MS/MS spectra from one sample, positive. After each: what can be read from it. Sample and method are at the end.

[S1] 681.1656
S (> 40 %) | 337.0700 [C19H13O6+], 355.0804 [C19H15O7+], 379.0806 [C21H15O7+], 403.0802, 421.0909 [C23H17O8+], 457.1123 [C23H21O10+], 481.1126 [C25H21O10+], 523.1228 [C27H23O11+ (C3H10O7 lost)], 525.1014, 543.1125 [C26H23O13+ (C4H10O5 lost)]
M (10–40 %) | 307.0596 [C18H11O5+], 325.0703 [C18H13O6+], 349.0704 [C20H13O6+], 365.1025 [C21H17O6+], 375.0865 [C22H15O6+], 391.0802 [C22H15O7+], 409.0904 [C22H17O8+], 439.1020 [C23H19O9+], 445.0914, 463.1031, 475.1220 [C23H23O11+], 499.1225 [C25H23O11+ (C5H10O7 lost)], 505.1112 [C27H21O10+ (C3H12O8 lost)], 627.1339 [C30H27O15+ (3 H2O lost)], 645.1465 [C30H29O16+ (2 H2O lost)]
W (≤ 10 %) | 140.0679, 361.0712 [C21H13O6+], 385.0700, 427.0975, 433.0916, 469.0953, 487.0998, 507.0929, 541.1341 [C27H25O12+ (C3H8O6 lost)], 609.1221 [C30H25O14+ (H8O4 lost)], 663.1560 [C30H31O17+ (H2O lost)]
Tentatively O=C(O)CC(=O)OC1C(CO)OC(c2c(O)c(C3OC(CO)C(O)C(O)C3O)c3oc(-c4ccc(O)cc4)cc(=O)c3c2O)C(O)C1O or a related isomer (C30H32O18, [M+H]+). Elutes at 246 s.
Candidates for C30H32O18 [M+H]+, with the chance of each: O=C(O)CC(=O)OCC1OC(c2c(O)c(C3OC(CO)C(O)C(O)C3O)c3oc(-c4ccc(O)cc4)cc(=O)c3c2O)C(O)C(O)C1O (in silico) 5%; O=C(O)CC(=O)OCC1OC(c2c(O)c(C3OC(CO)C(O)C(O)C3O)c(O)c3c(=O)cc(-c4ccc(O)cc4)oc23)C(O)C(O)C1O (in silico) 4%; O=C(O)CC(=O)OC1C(CO)OC(c2c(O)c(C3OC(CO)C(O)C(O)C3O)c3oc(-c4ccc(O)cc4)cc(=O)c3c2O)C(O)C1O 3%; not listed 88%

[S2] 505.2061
S (> 40 %) | 311.1272 [C19H19O4+ (C7H14O6 lost)], 341.1379 [C20H21O5+ (C6H12O5 lost)]
M (10–40 %) | 137.0596 [C8H9O2+], 161.0593 [C10H9O2+], 279.1010 [C18H15O3+], 297.1118 [C18H17O4+], 299.1271 [C18H19O4+], 309.1119 [C19H17O4+ (C7H16O6 lost)], 310.1188 [C19H18O4+•], 329.1377 [C19H21O5+ (C7H12O5 lost)], 359.1494 [C20H23O6+ (C6H10O4 lost)]
W (≤ 10 %) | 71.0498 [C4H7O+], 85.0288 [C4H5O2+], 163.0749 [C10H11O2+], 247.0748, 251.1073, 265.0861 [C17H13O3+], 291.1022, 323.1270 [C20H19O4+ (C6H14O6 lost)]
Best ion formula, uncertain: C26H33O10+. Elutes at 243 s.

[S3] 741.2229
S (> 40 %) | 287.0545 [C15H11O6+]
M (10–40 %) | 85.0289 [C4H5O2+], 433.1126 [C21H21O10+]
W (≤ 10 %) | 71.0498 [C4H7O+], 129.0546 [C6H9O3+]
Tentatively CC1OC(Oc2c(-c3ccc(O)cc3)oc3cc(OC4OC(CO)C(O)C(O)C4OC4OC(C)C(O)C(O)C4O)cc(O)c3c2=O)C(O)C(O)C1O or a related isomer (C33H40O19, [M+H]+). Class: Flavonoids. Elutes at 244 s.
Candidates for C33H40O19 [M+H]+, with the chance of each: Kaempferol-3-Glucoside-2''-Rhamnoside-7-Rhamnoside, CC1OC(Oc2cc(O)c3c(=O)c(OC4OC(CO)C(O)C(O)C4OC4OC(C)C(O)C(O)C4O)c(-c4ccc(O)cc4)oc3c2)C(O)C(O)C1O 16%; CC1OC(Oc2cc(O)c3c(=O)c(OC4OC(C)C(O)C(O)C4OC4OC(CO)C(O)C(O)C4O)c(-c4ccc(O)cc4)oc3c2)C(O)C(O)C1O 10%; CC1OC(Oc2c(-c3ccc(O)cc3)oc3cc(OC4OC(CO)C(O)C(O)C4OC4OC(C)C(O)C(O)C4O)cc(O)c3c2=O)C(O)C(O)C1O 9%; CC1OC(Oc2cc(O)c3c(=O)c(OC4OC(C)C(OC5OC(CO)C(O)C(O)C5O)C(O)C4O)c(-c4ccc(O)cc4)oc3c2)C(O)C(O)C1O 8%; not listed 57%

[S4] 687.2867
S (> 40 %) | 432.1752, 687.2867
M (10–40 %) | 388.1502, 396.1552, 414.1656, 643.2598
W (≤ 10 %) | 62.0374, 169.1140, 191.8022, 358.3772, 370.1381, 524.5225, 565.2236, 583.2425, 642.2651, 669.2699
Best ion formula, uncertain: C32H47O16+. Another ion of the same compound would help confirm this. Elutes at 238 s.

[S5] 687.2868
S (> 40 %) | 432.1763 [C23H28O8+•], 687.2859 [C32H47O16+ precursor]
M (10–40 %) | 388.1505 [C21H24O7+•], 414.1641
W (≤ 10 %) | 53.0233, 155.0972, 177.9734, 293.6871, 314.9895, 370.1414 [C21H22O6+•], 554.7988, 583.2277, 607.2726 [C31H43O12+ (CH4O4 lost)]
Ion C32H47O16+, likely [M+H]+ of C32H46O16; structure open. Another ion of the same compound would help confirm this. Elutes at 239 s.

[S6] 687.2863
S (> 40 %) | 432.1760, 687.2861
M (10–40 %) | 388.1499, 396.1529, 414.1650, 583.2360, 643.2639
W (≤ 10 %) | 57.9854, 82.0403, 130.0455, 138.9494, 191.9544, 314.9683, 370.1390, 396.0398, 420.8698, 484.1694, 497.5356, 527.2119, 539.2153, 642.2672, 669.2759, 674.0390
Best ion formula, uncertain: C32H47O16+. Another ion of the same compound would help confirm this. Elutes at 249 s.

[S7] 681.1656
S (> 40 %) | 325.0700 [C18H13O6+], 337.0700 [C19H13O6+], 355.0808 [C19H15O7+], 379.0806 [C21H15O7+], 409.0909 [C22H17O8+], 421.0911 [C23H17O8+], 439.1017 [C23H19O9+], 457.1122 [C23H21O10+], 513.1021 [C25H21O12+ (C5H12O6 lost)]
M (10–40 %) | 295.0596 [C17H11O5+], 307.0592 [C18H11O5+], 349.0703 [C20H13O6+], 361.0705 [C21H13O6+], 391.0805 [C22H15O7+], 403.0803, 445.0901, 481.1122 [C25H21O10+], 495.0909, 523.1230 [C27H23O11+ (C3H10O7 lost)], 543.1121 [C26H23O13+ (C4H10O5 lost)], 561.1218 [C26H25O14+ (C4H8O4 lost)], 567.1127 [C28H23O13+ (C2H10O5 lost)], 585.1226 [C28H25O14+ (C2H8O4 lost)], 597.1207, 609.1228 [C30H25O14+ (H8O4 lost)], 627.1353 [C30H27O15+ (3 H2O lost)], 645.1445 [C30H29O16+ (2 H2O lost)]
W (≤ 10 %) | 375.0863 [C22H15O6+], 451.1029 [C24H19O9+], 463.1003, 469.1114 [C24H21O10+], 487.1001, 505.1123 [C27H21O10+ (C3H12O8 lost)], 525.1011, 565.1324 [C29H25O12+ (CH8O6 lost)], 663.1545 [C30H31O17+ (H2O lost)]
Tentatively O=C(O)CC(=O)OC1C(CO)OC(c2c(O)c(C3OC(CO)C(O)C(O)C3O)c3oc(-c4ccc(O)cc4)cc(=O)c3c2O)C(O)C1O or a related isomer (C30H32O18, [M+H]+). Elutes at 243 s.
Candidates for C30H32O18 [M+H]+, with the chance of each: O=C(O)CC(=O)OCC1OC(c2c(O)c(C3OC(CO)C(O)C(O)C3O)c3oc(-c4ccc(O)cc4)cc(=O)c3c2O)C(O)C(O)C1O (in silico) 5%; O=C(O)CC(=O)OCC1OC(c2c(O)c(C3OC(CO)C(O)C(O)C3O)c(O)c3c(=O)cc(-c4ccc(O)cc4)oc23)C(O)C(O)C1O (in silico) 4%; O=C(O)CC(=O)OC1C(CO)OC(c2c(O)c(C3OC(CO)C(O)C(O)C3O)c3oc(-c4ccc(O)cc4)cc(=O)c3c2O)C(O)C1O 3%; not listed 88%

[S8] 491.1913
S (> 40 %) | 137.0596 [C8H9O2+], 279.1012 [C18H15O3+], 297.1118 [C18H17O4+ (C7H14O6 lost)], 311.1273 [C19H19O4+ (C6H12O6 lost)], 341.1379 [C20H21O5+ (C5H10O5 lost)]
M (10–40 %) | 161.0595 [C10H9O2+], 299.1276 [C18H19O4+ (C7H12O6 lost)], 309.1118 [C19H17O4+ (C6H14O6 lost)], 329.1379 [C19H21O5+ (C6H10O5 lost)]
W (≤ 10 %) | 87.0444 [C4H7O2+], 115.0390 [C5H7O3+], 133.0493, 149.0598 [C9H9O2+], 163.0750 [C10H11O2+], 175.0755 [C11H11O2+], 187.0753 [C12H11O2+], 219.0789, 247.0750 [C17H11O2+], 251.1078 [C17H15O2+], 265.0858 [C17H13O3+], 291.1010, 310.1201, 323.1271 [C20H19O4+ (C5H12O6 lost)], 359.1481 [C20H23O6+ (C5H8O4 lost)]
Ion C25H31O10+, likely [M+H]+ of C25H30O10; structure open. Elutes at 242 s.

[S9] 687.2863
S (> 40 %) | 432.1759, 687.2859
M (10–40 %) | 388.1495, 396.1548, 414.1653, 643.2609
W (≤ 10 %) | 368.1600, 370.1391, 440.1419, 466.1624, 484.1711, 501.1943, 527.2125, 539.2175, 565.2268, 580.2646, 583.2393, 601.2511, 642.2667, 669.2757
Best ion formula, uncertain: C32H47O16+. Another ion of the same compound would help confirm this. Elutes at 246 s.

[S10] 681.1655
S (> 40 %) | 325.0704 [C18H13O6+], 337.0703 [C19H13O6+], 355.0808 [C19H15O7+], 379.0809 [C21H15O7+], 391.0807 [C22H15O7+], 403.0802, 409.0906 [C22H17O8+], 421.0905 [C23H17O8+], 439.1024 [C23H19O9+], 457.1130 [C23H21O10+], 513.1018 [C25H21O12+ (C5H12O6 lost)], 543.1133 [C26H23O13+ (C4H10O5 lost)]
M (10–40 %) | 295.0604 [C17H11O5+], 307.0599 [C18H11O5+], 349.0698 [C20H13O6+], 361.0687, 427.1014 [C22H19O9+], 445.0932, 463.1021, 475.1200, 481.1127 [C25H21O10+], 487.0986, 493.1103, 495.0924, 505.1099, 511.1221 [C26H23O11+ (C4H10O7 lost)], 523.1237 [C27H23O11+ (C3H10O7 lost)], 525.1016, 561.1215 [C26H25O14+ (C4H8O4 lost)], 567.1110 [C28H23O13+ (C2H10O5 lost)], 585.1225 [C28H25O14+ (C2H8O4 lost)], 627.1334 [C30H27O15+ (3 H2O lost)], 645.1439 [C30H29O16+ (2 H2O lost)], 663.1550 [C30H31O17+ (H2O lost)]
W (≤ 10 %) | 499.1187, 565.1302
Tentatively O=C(O)CC(=O)OC1C(CO)OC(c2c(O)c(C3OC(CO)C(O)C(O)C3O)c3oc(-c4ccc(O)cc4)cc(=O)c3c2O)C(O)C1O or a related isomer (C30H32O18, [M+H]+). Elutes at 245 s.
Candidates for C30H32O18 [M+H]+, with the chance of each: O=C(O)CC(=O)OCC1OC(c2c(O)c(C3OC(CO)C(O)C(O)C3O)c3oc(-c4ccc(O)cc4)cc(=O)c3c2O)C(O)C(O)C1O (in silico) 5%; O=C(O)CC(=O)OCC1OC(c2c(O)c(C3OC(CO)C(O)C(O)C3O)c(O)c3c(=O)cc(-c4ccc(O)cc4)oc23)C(O)C(O)C1O (in silico) 4%; O=C(O)CC(=O)OC1C(CO)OC(c2c(O)c(C3OC(CO)C(O)C(O)C3O)c3oc(-c4ccc(O)cc4)cc(=O)c3c2O)C(O)C1O 3%; not listed 88%

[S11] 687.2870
S (> 40 %) | 432.1761
M (10–40 %) | 414.1665 [C23H26O7+•], 458.1567 [C24H26O9+•], 484.1693, 502.1799, 607.2754 [C34H41NO9+•], 687.2874 [C38H43N2O10+ precursor]
W (≤ 10 %) | 50.9366, 72.0690, 119.8844, 217.0424, 235.2364, 263.1006, 285.1869, 310.0937 [C14H16NO7+], 388.1511, 396.1563, 440.1443, 466.1606, 472.2133 [C29H30NO5+], 577.2627
Best ion formula, uncertain: C38H43N2O10+. A better scan would help confirm this. Elutes at 241 s.

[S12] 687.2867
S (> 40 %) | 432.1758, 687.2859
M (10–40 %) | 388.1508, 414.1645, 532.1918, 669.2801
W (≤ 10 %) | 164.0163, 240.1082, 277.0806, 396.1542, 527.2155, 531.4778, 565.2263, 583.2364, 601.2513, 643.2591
Best ion formula, uncertain: C32H47O16+. Another ion of the same compound would help confirm this. Elutes at 238 s.

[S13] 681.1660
S (> 40 %) | 325.0700 [C18H13O6+], 337.0700 [C19H13O6+], 355.0807 [C19H15O7+], 379.0807 [C21H15O7+], 391.0814 [C22H15O7+], 403.0813, 409.0911 [C22H17O8+], 421.0913 [C23H17O8+], 439.1021 [C23H19O9+], 457.1125 [C23H21O10+]
M (10–40 %) | 295.0593 [C17H11O5+], 307.0595 [C18H11O5+], 349.0699 [C20H13O6+], 361.0698 [C21H13O6+], 427.0990, 445.0919, 463.1013, 481.1143 [C25H21O10+], 493.1136, 495.0896, 505.1111 [C27H21O10+ (C3H12O8 lost)], 511.1221 [C26H23O11+ (C4H10O7 lost)], 513.1022 [C25H21O12+ (C5H12O6 lost)], 523.1208, 525.1020, 543.1123 [C26H23O13+ (C4H10O5 lost)], 561.1207, 567.1133 [C28H23O13+ (C2H10O5 lost)], 585.1272 [C28H25O14+ (C2H8O4 lost)], 597.1244 [C29H25O14+ (CH8O4 lost)], 609.1254 [C30H25O14+ (H8O4 lost)], 627.1327 [C30H27O15+ (3 H2O lost)], 645.1473 [C30H29O16+ (2 H2O lost)]
W (≤ 10 %) | 313.0707 [C17H13O6+], 469.1070, 499.1219 [C25H23O11+ (C5H10O7 lost)]
Tentatively O=C(O)CC(=O)OC1C(CO)OC(c2c(O)c(C3OC(CO)C(O)C(O)C3O)c3oc(-c4ccc(O)cc4)cc(=O)c3c2O)C(O)C1O or a related isomer (C30H32O18, [M+H]+). Elutes at 242 s.
Candidates for C30H32O18 [M+H]+, with the chance of each: O=C(O)CC(=O)OCC1OC(c2c(O)c(C3OC(CO)C(O)C(O)C3O)c3oc(-c4ccc(O)cc4)cc(=O)c3c2O)C(O)C(O)C1O (in silico) 5%; O=C(O)CC(=O)OCC1OC(c2c(O)c(C3OC(CO)C(O)C(O)C3O)c(O)c3c(=O)cc(-c4ccc(O)cc4)oc23)C(O)C(O)C1O (in silico) 4%; O=C(O)CC(=O)OC1C(CO)OC(c2c(O)c(C3OC(CO)C(O)C(O)C3O)c3oc(-c4ccc(O)cc4)cc(=O)c3c2O)C(O)C1O 3%; not listed 88%

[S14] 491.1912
S (> 40 %) | 137.0596 [C8H9O2+], 279.1011 [C18H15O3+], 297.1117 [C18H17O4+ (C7H14O6 lost)], 311.1272 [C19H19O4+ (C6H12O6 lost)], 341.1379 [C20H21O5+ (C5H10O5 lost)]
M (10–40 %) | 161.0594 [C10H9O2+], 265.0853 [C17H13O3+], 299.1274 [C18H19O4+ (C7H12O6 lost)], 309.1121 [C19H17O4+ (C6H14O6 lost)], 310.1184, 329.1374 [C19H21O5+ (C6H10O5 lost)]
W (≤ 10 %) | 87.0447 [C4H7O2+], 115.0391, 149.0599 [C9H9O2+], 162.0676, 163.0750 [C10H11O2+], 175.0756 [C11H11O2+], 187.0752 [C12H11O2+], 247.0759 [C17H11O2+], 251.1059 [C17H15O2+], 291.1006, 323.1267 [C20H19O4+ (C5H12O6 lost)], 359.1472
Ion C25H31O10+, likely [M+H]+ of C25H30O10; structure open. Elutes at 243 s.

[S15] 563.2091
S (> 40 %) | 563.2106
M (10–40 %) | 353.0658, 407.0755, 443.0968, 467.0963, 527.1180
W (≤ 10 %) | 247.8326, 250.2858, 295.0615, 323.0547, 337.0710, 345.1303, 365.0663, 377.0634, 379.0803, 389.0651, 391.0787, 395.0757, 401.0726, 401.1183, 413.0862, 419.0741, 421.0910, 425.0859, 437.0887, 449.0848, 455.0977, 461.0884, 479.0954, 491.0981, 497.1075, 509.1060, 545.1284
Best ion formula, uncertain: C26H36NaO12+. A better scan would help confirm this. Elutes at 240 s.

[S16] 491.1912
S (> 40 %) | 279.1012 [C18H15O3+], 297.1119 [C18H17O4+ (C7H14O6 lost)], 311.1272 [C19H19O4+ (C6H12O6 lost)], 341.1379 [C20H21O5+ (C5H10O5 lost)]
M (10–40 %) | 137.0596 [C8H9O2+], 161.0596 [C10H9O2+], 299.1270 [C18H19O4+ (C7H12O6 lost)], 309.1111 [C19H17O4+ (C6H14O6 lost)], 329.1385 [C19H21O5+ (C6H10O5 lost)]
W (≤ 10 %) | 85.0286, 115.0391, 133.0492, 149.0600, 163.0748 [C10H11O2+], 175.0757, 247.0747 [C17H11O2+], 251.1064 [C17H15O2+], 265.0858 [C17H13O3+], 267.1013, 291.1008, 310.1184, 323.1269 [C20H19O4+ (C5H12O6 lost)], 334.7624, 359.1479 [C20H23O6+ (C5H8O4 lost)]
Ion C25H31O10+, likely [M+H]+ of C25H30O10; structure open. Elutes at 240 s.

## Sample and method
Source: Dryopteris
Acquired on: Orbitrap Fusion
Material: stem
Setting: botanical garden, adult live plants
Project: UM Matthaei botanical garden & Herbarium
